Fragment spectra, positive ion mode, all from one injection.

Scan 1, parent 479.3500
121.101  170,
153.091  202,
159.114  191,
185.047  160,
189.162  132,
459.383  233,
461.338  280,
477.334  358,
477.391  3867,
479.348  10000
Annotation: Best ion formula, uncertain: C30H48NaO3+. A better scan would help confirm this. RT = 8.4 min

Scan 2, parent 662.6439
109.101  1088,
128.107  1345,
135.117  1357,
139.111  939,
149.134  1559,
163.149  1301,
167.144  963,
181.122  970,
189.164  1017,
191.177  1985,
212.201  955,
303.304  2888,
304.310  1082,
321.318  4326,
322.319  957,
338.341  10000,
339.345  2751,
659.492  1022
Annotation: Best ion formula, uncertain: C43H84NO3+. A better scan would help confirm this. RT = 8.4 min.
Peak formulas, by exact mass: 109.101 = C8H13+; 128.107 = C7H14NO+; 139.111 = C9H15O+; 163.149 = C12H19+; 181.122 = C11H17O2+; 189.164 = C14H21+; 212.201 = C13H26NO+; 303.304 = C22H39+; 338.341 = C22H44NO+

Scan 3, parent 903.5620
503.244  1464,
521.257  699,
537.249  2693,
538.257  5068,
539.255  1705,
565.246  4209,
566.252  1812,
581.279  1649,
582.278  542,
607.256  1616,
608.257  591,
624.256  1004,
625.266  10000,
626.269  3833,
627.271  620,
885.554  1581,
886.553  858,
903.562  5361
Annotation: Likely formula C55H74N4O7 ([M+H]+, ion C55H75N4O7+). A better scan would help confirm this. RT = 8.2 min.
Peak formulas, by exact mass: 521.257 = C32H33N4O3+; 537.249 = C32H33N4O4+; 565.246 = C33H33N4O5+; 581.279 = C36H39NO6+•; 607.256 = C35H35N4O6+; 624.256 = C35H36N4O7+•; 625.266 = C35H37N4O7+; 885.554 = C55H73N4O6+ (H2O lost); 903.562 = C55H75N4O7+ precursor

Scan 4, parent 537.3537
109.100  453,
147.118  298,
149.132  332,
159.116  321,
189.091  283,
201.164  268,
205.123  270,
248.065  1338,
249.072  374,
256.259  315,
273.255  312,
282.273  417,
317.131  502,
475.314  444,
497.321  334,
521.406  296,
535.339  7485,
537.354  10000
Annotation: Best ion formula, uncertain: C32H50NaO5+. RT = 8.1 min

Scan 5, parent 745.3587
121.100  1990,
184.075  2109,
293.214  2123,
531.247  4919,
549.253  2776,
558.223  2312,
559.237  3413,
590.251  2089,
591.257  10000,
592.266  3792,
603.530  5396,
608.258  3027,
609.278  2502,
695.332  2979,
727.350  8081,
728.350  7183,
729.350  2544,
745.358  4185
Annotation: Best ion formula, uncertain: C44H49N4O7+. RT = 8.2 min.
Peak formulas, by exact mass: 184.075 = C12H10NO+; 293.214 = C21H27N+•; 531.247 = C31H35N2O6+; 549.253 = C38H33N2O2+; 558.223 = C31H32N3O7+; 559.237 = C36H33NO5+•; 590.251 = C37H36NO6+; 591.257 = C35H35N4O5+; 592.266 = C37H38NO6+; 608.258 = C41H36O5+•; 609.278 = C43H35N3O+•; 727.350 = C44H47N4O6+ (H2O lost); 745.358 = C44H49N4O7+ precursor

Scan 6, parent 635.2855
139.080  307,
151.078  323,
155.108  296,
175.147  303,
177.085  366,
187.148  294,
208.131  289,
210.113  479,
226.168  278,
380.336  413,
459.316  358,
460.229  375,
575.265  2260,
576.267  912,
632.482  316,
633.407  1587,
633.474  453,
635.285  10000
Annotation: Best ion formula, uncertain: C37H39N4O6+. A better scan would help confirm this. RT = 7.9 min

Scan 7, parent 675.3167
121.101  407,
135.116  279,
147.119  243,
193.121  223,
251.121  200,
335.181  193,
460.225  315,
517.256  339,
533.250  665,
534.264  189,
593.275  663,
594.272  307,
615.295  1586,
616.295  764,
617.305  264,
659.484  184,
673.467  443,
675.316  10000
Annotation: Best ion formula, uncertain: C40H43N4O6+. RT = 8.2 min.
Peak formulas, by exact mass: 193.121 = C12H17O2+; 335.181 = C26H23+; 517.256 = C32H37O6+; 534.264 = C35H36NO4+; 593.275 = C35H37N4O5+ (C5H6O lost); 615.295 = C38H39N4O4+ (C2H4O2 lost); 616.295 = C39H40N2O5+•; 675.316 = C40H43N4O6+ precursor

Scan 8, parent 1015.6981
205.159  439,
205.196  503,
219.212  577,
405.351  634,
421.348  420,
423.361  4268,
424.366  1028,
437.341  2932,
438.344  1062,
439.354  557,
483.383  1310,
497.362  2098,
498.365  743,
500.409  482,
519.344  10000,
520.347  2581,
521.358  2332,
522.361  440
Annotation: Best ion formula, uncertain: C64H96NaO8+. RT = 8.0 min.
Peak formulas, by exact mass: 205.159 = C14H21O+; 205.196 = C15H25+; 405.351 = C30H45+; 421.348 = C30H45O+; 483.383 = C32H51O3+; 497.362 = C32H49O4+

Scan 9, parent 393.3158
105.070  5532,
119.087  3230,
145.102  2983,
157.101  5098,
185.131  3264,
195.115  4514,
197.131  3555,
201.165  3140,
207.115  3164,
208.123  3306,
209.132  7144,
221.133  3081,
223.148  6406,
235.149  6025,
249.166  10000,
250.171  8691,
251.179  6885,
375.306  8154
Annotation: Best ion formula, uncertain: C28H41O+. RT = 8.0 min.
Peak formulas, by exact mass: 105.070 = C8H9+; 157.101 = C12H13+; 185.131 = C14H17+; 197.131 = C15H17+; 201.165 = C15H21+; 209.132 = C16H17+; 221.133 = C17H17+; 223.148 = C17H19+; 250.171 = C19H22+•; 251.179 = C19H23+; 375.306 = C28H39+ (H2O lost)

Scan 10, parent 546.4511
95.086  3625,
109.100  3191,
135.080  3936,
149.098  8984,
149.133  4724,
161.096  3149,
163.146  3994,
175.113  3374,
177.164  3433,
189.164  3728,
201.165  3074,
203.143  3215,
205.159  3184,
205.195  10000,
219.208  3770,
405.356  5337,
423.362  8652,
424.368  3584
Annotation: Likely formula C34H56O4 ([M+NH4]+, ion C34H60NO4+). RT = 8.1 min

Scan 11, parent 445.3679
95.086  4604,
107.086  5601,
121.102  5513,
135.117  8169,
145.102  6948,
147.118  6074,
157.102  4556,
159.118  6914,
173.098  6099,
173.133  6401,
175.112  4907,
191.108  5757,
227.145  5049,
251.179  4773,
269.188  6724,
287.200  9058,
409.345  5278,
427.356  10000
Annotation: Likely formula C29H48O3 ([M+H]+, ion C29H49O3+). RT = 8.3 min.
Peak formulas, by exact mass: 95.086 = C7H11+; 107.086 = C8H11+; 157.102 = C12H13+; 173.133 = C13H17+; 175.112 = C12H15O+; 287.200 = C19H27O2+; 409.345 = C29H45O+ (2 H2O lost); 427.356 = C29H47O2+ (H2O lost)

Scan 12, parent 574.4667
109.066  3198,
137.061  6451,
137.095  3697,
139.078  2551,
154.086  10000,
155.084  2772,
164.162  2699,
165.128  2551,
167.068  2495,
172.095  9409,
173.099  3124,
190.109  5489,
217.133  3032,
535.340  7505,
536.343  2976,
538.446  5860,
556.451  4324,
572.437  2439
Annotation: Best ion formula, uncertain: C32H64NO7+. A better scan would help confirm this. RT = 8.1 min

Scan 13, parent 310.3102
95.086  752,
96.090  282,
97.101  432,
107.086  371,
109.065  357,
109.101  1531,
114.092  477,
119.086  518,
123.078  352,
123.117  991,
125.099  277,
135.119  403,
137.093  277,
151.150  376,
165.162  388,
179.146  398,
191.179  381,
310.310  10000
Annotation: Best ion formula, uncertain: C20H40NO+. RT = 8.0 min

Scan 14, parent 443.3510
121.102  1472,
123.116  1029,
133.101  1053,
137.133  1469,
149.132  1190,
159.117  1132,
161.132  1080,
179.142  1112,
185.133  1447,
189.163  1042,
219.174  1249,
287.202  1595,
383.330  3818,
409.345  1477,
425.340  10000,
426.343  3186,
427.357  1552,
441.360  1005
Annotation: Likely formula C29H46O3 ([M+H]+, ion C29H47O3+). RT = 8.1 min.
Peak formulas, by exact mass: 123.116 = C9H15+; 137.133 = C10H17+; 149.132 = C11H17+; 159.117 = C12H15+; 161.132 = C12H17+; 179.142 = C12H19O+; 185.133 = C14H17+; 189.163 = C14H21+; 219.174 = C15H23O+; 383.330 = C27H43O+ (C2H4O2 lost); 425.340 = C29H45O2+ (H2O lost)

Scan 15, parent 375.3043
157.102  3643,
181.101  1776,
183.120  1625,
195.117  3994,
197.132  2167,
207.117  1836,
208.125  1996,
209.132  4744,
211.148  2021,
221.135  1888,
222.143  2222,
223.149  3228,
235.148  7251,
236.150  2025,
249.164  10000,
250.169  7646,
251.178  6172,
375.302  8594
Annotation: Best ion formula, uncertain: C28H39+. A better scan would help confirm this. RT = 8.0 min.
Peak formulas, by exact mass: 181.101 = C14H13+; 195.117 = C15H15+; 197.132 = C15H17+; 207.117 = C16H15+; 208.125 = C16H16+•; 209.132 = C16H17+; 211.148 = C16H19+; 223.149 = C17H19+; 235.148 = C18H19+; 249.164 = C19H21+; 375.302 = C28H39+ precursor

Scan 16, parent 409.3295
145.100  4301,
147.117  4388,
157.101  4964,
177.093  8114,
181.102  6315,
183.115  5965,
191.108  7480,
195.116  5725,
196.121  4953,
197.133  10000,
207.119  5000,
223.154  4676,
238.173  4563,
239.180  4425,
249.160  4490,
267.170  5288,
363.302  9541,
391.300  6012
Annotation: Best ion formula, uncertain: C25H45O4+. A better scan would help confirm this. Much of the strong signal is not assigned to this ion. RT = 8.0 min

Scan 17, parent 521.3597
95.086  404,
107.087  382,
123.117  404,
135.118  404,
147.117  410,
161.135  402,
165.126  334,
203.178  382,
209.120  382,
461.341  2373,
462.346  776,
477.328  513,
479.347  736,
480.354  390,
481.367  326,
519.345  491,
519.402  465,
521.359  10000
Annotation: Best ion formula, uncertain: C32H50NaO4+. RT = 8.3 min.
Peak formulas, by exact mass: 95.086 = C7H11+; 123.117 = C9H15+; 165.126 = C11H17O+; 461.341 = C32H45O2+ (H5NaO2 lost); 479.347 = C30H48NaO3+ (C2H2O lost); 521.359 = C32H50NaO4+ precursor

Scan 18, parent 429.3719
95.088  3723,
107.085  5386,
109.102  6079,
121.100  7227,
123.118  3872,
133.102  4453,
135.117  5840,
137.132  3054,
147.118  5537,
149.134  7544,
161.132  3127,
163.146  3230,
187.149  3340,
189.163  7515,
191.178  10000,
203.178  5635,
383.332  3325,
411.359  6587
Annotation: The ion is C29H49O2+. This ion alone may not settle the call. RT = 7.8 min

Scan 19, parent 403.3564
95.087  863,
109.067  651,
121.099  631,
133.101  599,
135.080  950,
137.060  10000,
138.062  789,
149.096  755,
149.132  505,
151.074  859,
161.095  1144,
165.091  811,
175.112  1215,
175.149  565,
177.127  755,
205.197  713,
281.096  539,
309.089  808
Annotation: Likely formula C27H46O2 ([M+H]+, ion C27H47O2+). RT = 8.4 min.
Peak formulas, by exact mass: 135.080 = C9H11O+; 137.060 = C8H9O2+; 149.096 = C10H13O+; 149.132 = C11H17+; 161.095 = C11H13O+; 165.091 = C10H13O2+; 175.112 = C12H15O+; 177.127 = C12H17O+

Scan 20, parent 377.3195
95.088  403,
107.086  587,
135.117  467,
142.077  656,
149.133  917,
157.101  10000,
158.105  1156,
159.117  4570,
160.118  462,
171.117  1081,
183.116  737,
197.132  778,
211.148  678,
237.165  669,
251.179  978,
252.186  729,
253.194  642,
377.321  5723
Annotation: Best ion formula, uncertain: C28H41+. RT = 8.1 min.
Peak formulas, by exact mass: 107.086 = C8H11+; 149.133 = C11H17+; 157.101 = C12H13+; 159.117 = C12H15+; 171.117 = C13H15+; 183.116 = C14H15+; 197.132 = C15H17+; 211.148 = C16H19+; 251.179 = C19H23+; 253.194 = C19H25+; 377.321 = C28H41+ precursor

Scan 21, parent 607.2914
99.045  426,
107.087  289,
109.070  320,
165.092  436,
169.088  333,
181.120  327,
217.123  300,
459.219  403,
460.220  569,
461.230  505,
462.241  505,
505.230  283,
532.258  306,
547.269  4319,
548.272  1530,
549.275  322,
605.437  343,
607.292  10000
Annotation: Best ion formula, uncertain: C36H39N4O5+. A better scan would help confirm this. RT = 8.2 min.
Peak formulas, by exact mass: 99.045 = C5H7O2+; 217.123 = C14H17O2+; 532.258 = C34H34N3O3+ (C2H5NO2 lost); 547.269 = C34H35N4O3+ (C2H4O2 lost); 607.292 = C36H39N4O5+ precursor

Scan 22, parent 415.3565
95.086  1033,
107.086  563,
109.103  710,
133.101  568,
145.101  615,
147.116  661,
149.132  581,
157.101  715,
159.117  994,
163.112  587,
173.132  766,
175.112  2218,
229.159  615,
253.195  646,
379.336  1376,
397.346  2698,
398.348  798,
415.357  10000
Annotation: Likely formula C28H46O2 ([M+H]+, ion C28H47O2+). RT = 8.4 min.
Structure candidates for C28H46O2 [M+H]+, most likely first: 17% CC(C)C(C)CCC(C)C1CCC2C3C(C=O)=C4CC(O)CCC4(C)C3CCC12C; 12% 7-Ketocampesterol, CC(C)C(C)CCC(C)C1CCC2C3C(=O)C=C4CC(O)CCC4(C)C3CCC12C; 3% CCC(CCCC1CCC2C3C(=O)C=C4CC(O)CCC4(C)C3CCC12C)C(C)C; 68% other
Peak formulas, by exact mass: 95.086 = C7H11+; 107.086 = C8H11+; 149.132 = C11H17+; 157.101 = C12H13+; 159.117 = C12H15+; 163.112 = C11H15O+; 173.132 = C13H17+; 175.112 = C12H15O+; 229.159 = C16H21O+; 379.336 = C28H43+ (2 H2O lost); 397.346 = C28H45O+ (H2O lost); 415.357 = C28H47O2+ precursor

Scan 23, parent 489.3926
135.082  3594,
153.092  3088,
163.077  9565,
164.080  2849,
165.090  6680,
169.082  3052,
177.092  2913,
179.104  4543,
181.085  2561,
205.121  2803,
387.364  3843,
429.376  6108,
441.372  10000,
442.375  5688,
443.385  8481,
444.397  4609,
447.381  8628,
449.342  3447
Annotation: Neutral losses: C2H2O to 447.381. Small ions: 153.092 C9H13O2+. RT = 8.2 min

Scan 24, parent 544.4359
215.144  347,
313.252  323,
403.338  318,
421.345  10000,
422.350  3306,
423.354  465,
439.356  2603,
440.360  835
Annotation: Likely formula C34H54O4 ([M+NH4]+, ion C34H58NO4+). Much of the strong signal is not assigned to this ion. RT = 8.3 min

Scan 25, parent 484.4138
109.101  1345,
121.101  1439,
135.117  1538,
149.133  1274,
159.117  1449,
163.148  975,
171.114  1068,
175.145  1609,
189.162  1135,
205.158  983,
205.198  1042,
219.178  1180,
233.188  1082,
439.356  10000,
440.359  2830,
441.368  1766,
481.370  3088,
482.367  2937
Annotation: Best ion formula, uncertain: C32H54NO2+. A better scan would help confirm this. RT = 8.3 min

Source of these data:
Species: Atta texana
Instrument: maXis
Extract: dichloromethane-methanol (2:1)
Setting: fungus garden layer D
Material: fungus garden
Method: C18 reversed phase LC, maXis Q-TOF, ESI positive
Title: 3D Atta texana fungus garden deconstruction - raw data
Accession: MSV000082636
